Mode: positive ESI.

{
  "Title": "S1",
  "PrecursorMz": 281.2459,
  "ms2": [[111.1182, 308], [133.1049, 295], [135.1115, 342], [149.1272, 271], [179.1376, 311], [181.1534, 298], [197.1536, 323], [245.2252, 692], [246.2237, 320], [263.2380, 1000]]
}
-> Losses from the precursor: 2 H2O to 245.2252. tR 383 s.

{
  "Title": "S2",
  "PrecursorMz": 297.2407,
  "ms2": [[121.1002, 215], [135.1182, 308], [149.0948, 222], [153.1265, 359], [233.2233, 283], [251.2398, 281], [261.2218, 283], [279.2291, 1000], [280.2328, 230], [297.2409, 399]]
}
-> Losses from the precursor: H2O to 279.2291. Peaks explained: 279.2291 C18H31O2+, 261.2218 C18H29O+, 153.1265 C10H17O+. The ion is C18H33O3+. tR 395 s.

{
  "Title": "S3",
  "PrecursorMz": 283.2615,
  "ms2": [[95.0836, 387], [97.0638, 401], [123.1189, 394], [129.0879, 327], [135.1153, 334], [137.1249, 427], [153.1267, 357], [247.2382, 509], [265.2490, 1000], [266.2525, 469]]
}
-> Main product ions: 153.1267 C10H17O+, 135.1153 C10H15+, 97.0638 C6H9O+. The ion is C18H35O2+. Some main peaks are unassigned, so the spectrum may be mixed. tR 395 s.

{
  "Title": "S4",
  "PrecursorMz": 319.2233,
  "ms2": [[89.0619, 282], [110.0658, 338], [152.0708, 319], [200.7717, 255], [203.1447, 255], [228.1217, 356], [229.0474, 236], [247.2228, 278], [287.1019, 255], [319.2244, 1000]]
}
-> The ion is C18H32NaO3+. This ion alone may not settle the call. Some main peaks are unassigned, so the spectrum may be mixed. tR 396 s.

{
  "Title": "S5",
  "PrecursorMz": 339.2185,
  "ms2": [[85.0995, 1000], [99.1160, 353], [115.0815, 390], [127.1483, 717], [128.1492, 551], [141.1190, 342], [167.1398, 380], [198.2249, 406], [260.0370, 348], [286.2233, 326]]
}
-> By mass alone: 127.1483 C9H19+, 99.1160 C7H15+. tR 397 s.

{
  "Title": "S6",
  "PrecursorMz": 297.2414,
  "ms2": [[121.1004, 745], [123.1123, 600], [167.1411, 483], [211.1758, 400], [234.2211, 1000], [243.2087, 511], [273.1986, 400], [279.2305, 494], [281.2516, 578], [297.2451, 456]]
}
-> Losses from the precursor: H2O to 279.2305, 3 H2O to 243.2087. Assigned ions: 279.2305 C18H31O2+, 243.2087 C18H27+, 121.1004 C9H13+. The ion is C18H33O3+. Some main peaks are unassigned, so the spectrum may be mixed. tR 400 s.

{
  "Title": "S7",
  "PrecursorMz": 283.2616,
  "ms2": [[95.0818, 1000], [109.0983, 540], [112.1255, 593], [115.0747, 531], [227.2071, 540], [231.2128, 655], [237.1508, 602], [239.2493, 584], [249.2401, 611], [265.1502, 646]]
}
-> Ion formula probably C18H35O2+. Some main peaks are unassigned, so the spectrum may be mixed. tR 400 s.

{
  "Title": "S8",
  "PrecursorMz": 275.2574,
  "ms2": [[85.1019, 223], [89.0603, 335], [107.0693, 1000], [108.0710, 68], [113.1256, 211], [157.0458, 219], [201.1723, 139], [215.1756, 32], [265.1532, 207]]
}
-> C16H35O3+; most likely C16H34O3 as [M+H]+. No structure assigned. A better scan would help confirm this. Estimated probability 0.73. tR 412 s.
Candidates for C16H34O3 [M+H]+, with the chance of each: 0.27 2-(2-dodecoxyethoxy)ethanol, CCCCCCCCCCCCOCCOCCO; 0.73 other

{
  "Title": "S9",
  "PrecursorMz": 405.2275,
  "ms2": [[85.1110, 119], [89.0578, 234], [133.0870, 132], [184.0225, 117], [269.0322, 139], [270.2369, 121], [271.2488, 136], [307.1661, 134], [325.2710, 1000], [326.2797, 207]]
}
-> Losses from the precursor: SO3 to 325.2710. Ion formula probably C18H38NaO6S+. tR 412 s.

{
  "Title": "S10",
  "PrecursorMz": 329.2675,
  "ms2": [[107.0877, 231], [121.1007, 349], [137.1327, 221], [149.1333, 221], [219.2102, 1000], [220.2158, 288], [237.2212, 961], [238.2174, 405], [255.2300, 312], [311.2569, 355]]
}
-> Losses from the precursor: H2O to 311.2569. Fragment formulas: 311.2569 C19H35O3+, 237.2212 C16H29O+, 219.2102 C16H27+. Likely the lipid MG 16:1 (C19H36O4, [M+H]+). Estimated probability 0.74. tR 416 s.

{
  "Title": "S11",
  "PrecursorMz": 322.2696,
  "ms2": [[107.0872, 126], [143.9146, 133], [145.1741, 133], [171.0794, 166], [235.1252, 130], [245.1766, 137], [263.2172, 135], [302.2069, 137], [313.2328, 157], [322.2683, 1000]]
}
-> Ion formula probably C18H37NNaO2+. This ion alone may not settle the call. tR 416 s.

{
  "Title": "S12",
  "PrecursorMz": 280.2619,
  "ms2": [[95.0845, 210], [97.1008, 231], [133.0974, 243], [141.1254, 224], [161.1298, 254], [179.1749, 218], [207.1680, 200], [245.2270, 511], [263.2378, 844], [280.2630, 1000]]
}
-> A weak lead: FA 18:2 amide, C18H33NO, [M+H]+. Some main peaks are unassigned, so the spectrum may be mixed. tR 417 s.

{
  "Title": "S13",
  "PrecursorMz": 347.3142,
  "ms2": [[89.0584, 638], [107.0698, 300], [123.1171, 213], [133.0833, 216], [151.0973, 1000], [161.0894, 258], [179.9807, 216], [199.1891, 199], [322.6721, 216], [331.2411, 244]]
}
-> By mass alone: 123.1171 C9H15+, 107.0698 C4H11O3+, 89.0584 C4H9O2+. Possible markers: 89.0584 (polyethylene glycol unit). tR 419 s.

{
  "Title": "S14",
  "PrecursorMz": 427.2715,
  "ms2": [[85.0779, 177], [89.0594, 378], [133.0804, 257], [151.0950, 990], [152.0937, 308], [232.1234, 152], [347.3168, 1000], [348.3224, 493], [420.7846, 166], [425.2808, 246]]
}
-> Losses from the precursor: SO3 to 347.3168. Fragment formulas: 347.3168 C20H43O4+, 151.0950 C6H15O4+, 89.0594 C4H9O2+. [M+H]+ of C20H42O7S; a weak lead is 2-[2-(2-tetradecoxyethoxy)ethoxy]ethyl hydrogen sulfate, CCCCCCCCCCCCCCOCCOCCOCCOS(=O)(=O)O or something close to it. Some main peaks are unassigned, so the spectrum may be mixed. tR 420 s.

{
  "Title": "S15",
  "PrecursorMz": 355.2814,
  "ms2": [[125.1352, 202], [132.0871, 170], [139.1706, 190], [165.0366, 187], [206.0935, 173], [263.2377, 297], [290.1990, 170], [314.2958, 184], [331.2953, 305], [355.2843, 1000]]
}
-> Ion formula probably C21H39O4+. A better scan would help confirm this. Some main peaks are unassigned, so the spectrum may be mixed. tR 420 s.

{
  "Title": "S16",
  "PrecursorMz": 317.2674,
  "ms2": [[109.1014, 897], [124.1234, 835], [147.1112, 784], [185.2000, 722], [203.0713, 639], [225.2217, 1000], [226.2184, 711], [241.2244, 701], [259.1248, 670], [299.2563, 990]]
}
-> Losses from the precursor: H2O to 299.2563. Fragment formulas: 299.2563 C18H35O3+, 225.2217 C15H29O+, 109.1014 C8H13+. The ion is C18H37O4+. Some main peaks are unassigned, so the spectrum may be mixed. tR 422 s.

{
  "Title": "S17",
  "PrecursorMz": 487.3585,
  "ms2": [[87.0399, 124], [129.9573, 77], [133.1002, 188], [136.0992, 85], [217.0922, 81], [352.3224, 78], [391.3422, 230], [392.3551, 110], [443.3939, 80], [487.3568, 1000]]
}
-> The ion is C25H52NaO7+. This ion alone may not settle the call. tR 424 s.

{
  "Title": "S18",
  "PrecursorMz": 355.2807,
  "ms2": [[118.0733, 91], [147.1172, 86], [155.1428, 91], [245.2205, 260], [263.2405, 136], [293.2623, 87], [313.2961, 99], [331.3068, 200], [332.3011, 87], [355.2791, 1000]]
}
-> By mass alone: 147.1172 C11H15+. tR 433 s.

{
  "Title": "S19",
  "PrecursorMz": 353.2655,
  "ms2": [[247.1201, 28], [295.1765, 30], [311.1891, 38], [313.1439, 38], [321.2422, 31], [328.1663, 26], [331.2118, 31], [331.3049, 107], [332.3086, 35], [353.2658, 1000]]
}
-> The ion is C19H38NaO4+. This ion alone may not settle the call. tR 441 s.

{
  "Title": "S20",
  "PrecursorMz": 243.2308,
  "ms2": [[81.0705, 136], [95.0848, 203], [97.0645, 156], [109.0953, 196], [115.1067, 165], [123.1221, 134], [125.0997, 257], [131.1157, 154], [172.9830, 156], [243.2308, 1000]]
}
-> Peaks explained: 97.0645 C6H9O+, 95.0848 C7H11+, 81.0705 C6H9+. C15H31O2+; most likely C15H30O2 as [M+H]+. No structure assigned. Some main peaks are unassigned, so the spectrum may be mixed. tR 442 s.

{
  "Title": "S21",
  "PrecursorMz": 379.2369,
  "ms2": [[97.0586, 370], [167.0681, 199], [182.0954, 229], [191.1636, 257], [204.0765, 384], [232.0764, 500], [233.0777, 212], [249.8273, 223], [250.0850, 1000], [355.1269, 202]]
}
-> [M+NH4]+ of C24H27NO2; best candidate, uncertain: Octocrylene, CCCCC(CC)COC(=O)C(C#N)=C(c1ccccc1)c1ccccc1. Some main peaks are unassigned, so the spectrum may be mixed. tR 450 s.

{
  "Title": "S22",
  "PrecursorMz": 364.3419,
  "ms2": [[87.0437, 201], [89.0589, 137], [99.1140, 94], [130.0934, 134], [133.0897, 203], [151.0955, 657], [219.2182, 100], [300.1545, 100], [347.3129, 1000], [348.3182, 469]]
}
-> Ion formula probably C20H46NO4+. A better scan would help confirm this. Estimated probability 0.76. tR 452 s.
Candidates for C20H42O4 [M+NH4]+, with the chance of each: 0.28 2-[2-(2-tetradecoxyethoxy)ethoxy]ethanol, CCCCCCCCCCCCCCOCCOCCOCCO; 0.72 other

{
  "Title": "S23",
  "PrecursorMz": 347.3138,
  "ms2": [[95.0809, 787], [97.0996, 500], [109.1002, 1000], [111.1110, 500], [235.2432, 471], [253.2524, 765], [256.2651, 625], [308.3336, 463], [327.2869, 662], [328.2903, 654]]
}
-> Peaks explained: 253.2524 C17H33O+, 109.1002 C8H13+. Ion formula probably C20H43O4+. Some main peaks are unassigned, so the spectrum may be mixed. tR 454 s.

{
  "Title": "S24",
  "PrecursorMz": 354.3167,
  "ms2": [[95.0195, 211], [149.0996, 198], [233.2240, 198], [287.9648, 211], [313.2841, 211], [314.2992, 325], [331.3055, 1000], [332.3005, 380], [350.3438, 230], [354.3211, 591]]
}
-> Unknown. tR 455 s.

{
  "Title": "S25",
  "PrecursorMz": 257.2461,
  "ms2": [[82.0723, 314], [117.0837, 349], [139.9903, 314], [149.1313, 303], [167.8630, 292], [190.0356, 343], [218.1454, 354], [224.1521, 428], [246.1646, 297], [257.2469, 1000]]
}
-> The ion is C16H33O2+. A better scan would help confirm this. Some main peaks are unassigned, so the spectrum may be mixed. tR 463 s.

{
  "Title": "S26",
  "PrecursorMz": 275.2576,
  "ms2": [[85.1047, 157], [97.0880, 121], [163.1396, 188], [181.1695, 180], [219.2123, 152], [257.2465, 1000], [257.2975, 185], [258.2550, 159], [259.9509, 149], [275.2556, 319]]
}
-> Losses from the precursor: H2O to 257.2465. Ion formula probably C16H35O3+. Some main peaks are unassigned, so the spectrum may be mixed. tR 466 s.

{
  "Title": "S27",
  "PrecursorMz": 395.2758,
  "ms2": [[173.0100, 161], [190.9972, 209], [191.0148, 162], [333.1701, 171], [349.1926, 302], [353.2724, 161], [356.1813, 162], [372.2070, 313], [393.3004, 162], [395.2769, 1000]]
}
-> The ion is C21H40NaO5+. This ion alone may not settle the call. Some main peaks are unassigned, so the spectrum may be mixed. tR 466 s.

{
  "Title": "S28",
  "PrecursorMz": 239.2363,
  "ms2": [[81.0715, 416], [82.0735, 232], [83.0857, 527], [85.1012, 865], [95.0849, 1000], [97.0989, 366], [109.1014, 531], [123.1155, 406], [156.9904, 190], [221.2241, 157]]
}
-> By mass alone: 109.1014 C8H13+, 95.0849 C7H11+, 85.1012 C6H13+. Candidate ion formulas, none certain: C16H31O+ (score 0.90, explains 51%). tR 467 s.

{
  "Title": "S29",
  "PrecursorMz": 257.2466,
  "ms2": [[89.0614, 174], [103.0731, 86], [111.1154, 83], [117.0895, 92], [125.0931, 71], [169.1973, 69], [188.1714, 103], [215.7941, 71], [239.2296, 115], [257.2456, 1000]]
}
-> Fragments: 117.0895 C6H13O2+, 111.1154 C8H15+. Ion formula probably C16H33O2+. tR 468 s.

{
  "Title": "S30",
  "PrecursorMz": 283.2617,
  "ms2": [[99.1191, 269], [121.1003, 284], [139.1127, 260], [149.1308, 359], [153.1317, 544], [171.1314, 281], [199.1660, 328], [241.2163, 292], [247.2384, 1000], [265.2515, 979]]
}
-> Losses from the precursor: H2O to 265.2515, C3H6 to 241.2163. Assigned ions: 265.2515 C18H33O+, 241.2163 C15H29O2+. The ion is C18H35O2+. Some main peaks are unassigned, so the spectrum may be mixed. tR 472 s.

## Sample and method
Source: Homo sapiens
Mass spectrometer: maXis
Method: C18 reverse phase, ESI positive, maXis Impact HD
Clinical group: healthy
Extract: ethanol-water (1:1)
Material: skin swab, index finger
Dataset: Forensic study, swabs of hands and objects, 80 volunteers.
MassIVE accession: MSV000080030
